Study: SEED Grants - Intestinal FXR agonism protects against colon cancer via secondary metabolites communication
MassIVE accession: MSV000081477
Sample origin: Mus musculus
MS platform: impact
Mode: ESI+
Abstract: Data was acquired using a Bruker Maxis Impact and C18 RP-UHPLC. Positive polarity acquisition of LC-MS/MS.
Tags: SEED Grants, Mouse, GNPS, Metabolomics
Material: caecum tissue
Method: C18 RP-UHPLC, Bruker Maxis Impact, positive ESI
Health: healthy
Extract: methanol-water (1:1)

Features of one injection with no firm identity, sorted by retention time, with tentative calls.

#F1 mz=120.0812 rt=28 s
Very strong [> 60 %]: 103.055 [C8H7+ (NH3 lost)]
Strong [25–60 %]: 91.055 [C7H7+ (CH3N lost)]
Medium [5–25 %]: 77.040 102.047 104.056 117.061 118.066 120.082 [C8H10N+ (precursor)]
Weak [≤ 5 %]: 92.058 93.073 103.086
Best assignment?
The ion is C8H10N+. This scan alone may not settle the call.

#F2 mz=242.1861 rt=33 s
Very strong [> 60 %]: 152.143 [C10H18N+ (C2H6N2O2 lost)] 225.159 [C12H21N2O2+ (NH3 lost)]
Strong [25–60 %]: 96.082 112.076 [C6H10NO+] 113.034 [C4H5N2O2+] 113.108 [C6H13N2+] 141.103 [C7H13N2O+] 197.164 [C11H21N2O+ (CH3NO lost)]
Medium [5–25 %]: 84.082 94.064 97.068 98.098 [C6H12N+] 103.053 114.063 117.070 [C9H9+] 119.053 146.069 149.070 150.056 160.041 168.095 170.104 173.070 176.082 178.047 198.163 199.089 240.100
What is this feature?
Likely formula C12H23N3O2 ([M+H]+, ion C12H24N3O2+).

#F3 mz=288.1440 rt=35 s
Very strong [> 60 %]: 142.086 [C7H12NO2+]
Medium [5–25 %]: 86.097 [C5H12N+] 96.085 109.091 111.092 114.056 131.049 [C9H7O+] 141.067 143.089 149.076 150.090 155.081 156.070 156.101 156.142 158.092 161.109 165.067 167.079 177.110 182.064 186.092 [C12H12NO+] 195.068 208.098 [C11H14NO3+ (C2H8O3 lost)] 240.138 242.119 255.133 269.148
Best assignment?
Ion formula probably C13H22NO6+. This scan alone may not settle the call.

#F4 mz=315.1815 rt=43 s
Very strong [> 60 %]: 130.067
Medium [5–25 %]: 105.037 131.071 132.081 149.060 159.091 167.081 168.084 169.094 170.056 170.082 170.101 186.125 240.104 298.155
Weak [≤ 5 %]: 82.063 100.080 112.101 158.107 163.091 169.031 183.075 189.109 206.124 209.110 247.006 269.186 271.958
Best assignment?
Likely formula C17H22N4O2 ([M+H]+, ion C17H23N4O2+).

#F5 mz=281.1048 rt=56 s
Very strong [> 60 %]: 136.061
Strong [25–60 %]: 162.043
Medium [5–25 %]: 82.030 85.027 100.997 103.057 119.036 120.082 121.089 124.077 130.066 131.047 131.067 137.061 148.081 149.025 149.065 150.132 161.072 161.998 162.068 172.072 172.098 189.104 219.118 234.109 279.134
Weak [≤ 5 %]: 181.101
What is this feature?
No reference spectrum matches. No confident formula. Fragments with one fitting formula: 82.030 C4H4NO+.

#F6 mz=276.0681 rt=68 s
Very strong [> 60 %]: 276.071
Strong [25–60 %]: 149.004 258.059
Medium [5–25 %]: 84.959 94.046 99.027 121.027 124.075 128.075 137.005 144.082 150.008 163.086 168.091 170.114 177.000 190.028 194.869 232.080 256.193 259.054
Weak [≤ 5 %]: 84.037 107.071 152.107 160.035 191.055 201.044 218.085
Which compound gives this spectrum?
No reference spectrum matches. No confident formula. Losses from the precursor: CO2 to 232.080.

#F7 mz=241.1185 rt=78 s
Very strong [> 60 %]: 134.097 [C9H12N+]
Medium [5–25 %]: 95.058 97.972 102.003 105.075 113.961 119.074 122.096 126.054 [C6H8NO2+] 135.098 135.122 151.088 165.103 [C9H13N2O+ (C2H4O3 lost)] 170.065 180.098 182.096 197.106 216.020 225.073
Best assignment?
Ion formula probably C11H17N2O4+. This scan alone may not settle the call.

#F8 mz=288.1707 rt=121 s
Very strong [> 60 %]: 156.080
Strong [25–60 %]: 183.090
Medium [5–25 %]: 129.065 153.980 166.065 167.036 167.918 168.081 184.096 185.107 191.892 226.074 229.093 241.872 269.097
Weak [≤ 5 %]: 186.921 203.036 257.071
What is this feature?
Ion formula probably C16H22N3O2+. This scan alone may not settle the call.
